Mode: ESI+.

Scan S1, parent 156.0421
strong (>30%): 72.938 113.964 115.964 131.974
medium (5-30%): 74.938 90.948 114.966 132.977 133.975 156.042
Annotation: Reads as inorganic or metal-containing ion. A better scan would help confirm this. Eluted at 6.2 min.

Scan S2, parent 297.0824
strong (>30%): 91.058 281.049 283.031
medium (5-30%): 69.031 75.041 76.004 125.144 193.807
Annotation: Reads as siloxane background ion. A better scan would help confirm this. Eluted at 2.7 min.

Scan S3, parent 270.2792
strong (>30%): 71.086 [C5H11+] 158.154 [C9H20NO+] 270.279 [C17H36NO+ (precursor)]
medium (5-30%): 57.071 [C4H9+] 86.880 119.065 167.029 245.748
weak (<5%): 61.952 87.114
Annotation: Ion formula C17H36NO+; adduct and structure open. A better scan would help confirm this. Eluted at 2.8 min.
Candidates for C17H35NO [M+H]+, with the chance of each: 7-methyl-N-octyloctanamide, CCCCCCCCNC(=O)CCCCCC(C)C (0.18) | Capsi-amide, CC(=O)NCCCCCCCCCCCCC(C)C (0.08) | N-octylnonanamide, CCCCCCCCNC(=O)CCCCCCCC (0.05) | other (0.69)

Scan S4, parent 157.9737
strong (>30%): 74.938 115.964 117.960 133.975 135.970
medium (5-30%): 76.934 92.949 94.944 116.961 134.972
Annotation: Reads as inorganic or metal-containing ion. Eluted at 6.2 min.

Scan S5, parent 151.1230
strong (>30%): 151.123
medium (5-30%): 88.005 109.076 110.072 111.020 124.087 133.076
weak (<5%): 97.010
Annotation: Tentative composition C9H15N2+. Eluted at 5.7 min.

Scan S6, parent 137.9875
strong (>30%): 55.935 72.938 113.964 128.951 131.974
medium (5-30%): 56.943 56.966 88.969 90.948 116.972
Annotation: Reads as inorganic or metal-containing ion. Eluted at 6.3 min.

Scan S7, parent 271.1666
strong (>30%): 124.087 [C6H10N3+] 148.087 [C8H10N3+] 271.167 [C14H19N6+ (precursor)]
medium (5-30%): 135.003 189.114 [C10H13N4+ (loss of C4H6N2)] 230.140 [C12H16N5+ (loss of C2H3N)] 254.139 254.248
weak (<5%): 191.021 200.818
Annotation: Tentative composition C14H19N6+. Eluted at 5.9 min.

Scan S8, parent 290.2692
strong (>30%): 290.269 [C16H36NO3+ (precursor)]
medium (5-30%): 88.076 [C4H10NO+] 243.801 272.258 [C16H34NO2+ (loss of H2O)]
weak (<5%): 62.894 77.932
Annotation: Likely formula C16H35NO3 ([M+H]+, ion C16H36NO3+). Eluted at 2.1 min.
Candidates for C16H32O3 [M+NH4]+, with the chance of each: 16-hydroxypalmitic acid, O=C(O)CCCCCCCCCCCCCCCO (0.14) | other (0.86)

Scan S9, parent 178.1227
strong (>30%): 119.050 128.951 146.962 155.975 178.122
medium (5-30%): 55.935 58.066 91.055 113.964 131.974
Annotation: Ion formula C11H16NO+; adduct and structure open. Some main peaks are unassigned, so the spectrum may be mixed. Eluted at 2.4 min.

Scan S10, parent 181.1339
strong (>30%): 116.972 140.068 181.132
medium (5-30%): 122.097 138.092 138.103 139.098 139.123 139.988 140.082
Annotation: Tentative composition C10H17N2O+. Eluted at 5.8 min.

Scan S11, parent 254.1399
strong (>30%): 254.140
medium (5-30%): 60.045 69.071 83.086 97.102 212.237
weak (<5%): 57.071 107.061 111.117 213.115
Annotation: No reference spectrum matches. No confident formula. Eluted at 5.9 min.

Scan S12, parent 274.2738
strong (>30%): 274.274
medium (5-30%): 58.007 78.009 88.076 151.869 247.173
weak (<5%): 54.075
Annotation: Ion formula C16H36NO2+; adduct and structure open. Eluted at 5.8 min.

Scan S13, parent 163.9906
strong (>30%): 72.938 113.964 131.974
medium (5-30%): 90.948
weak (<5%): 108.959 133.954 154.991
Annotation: Reads as inorganic or metal-containing ion. Eluted at 2.4 min.

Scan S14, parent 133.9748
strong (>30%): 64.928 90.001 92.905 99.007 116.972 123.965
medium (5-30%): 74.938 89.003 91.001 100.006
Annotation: Reads as inorganic or metal-containing ion. Eluted at 6.0 min.

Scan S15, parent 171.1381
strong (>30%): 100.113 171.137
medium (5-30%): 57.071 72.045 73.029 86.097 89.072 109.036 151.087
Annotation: Tentative composition C10H19O2+. Some main peaks are unassigned, so the spectrum may be mixed. Eluted at 2.8 min.

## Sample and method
Organism listed for the study: Rattus norvegicus
Mass spectrometer: Q Exactive
Run details: method: wash method
Data set: ONR Primary - Stool and Plasma
Repository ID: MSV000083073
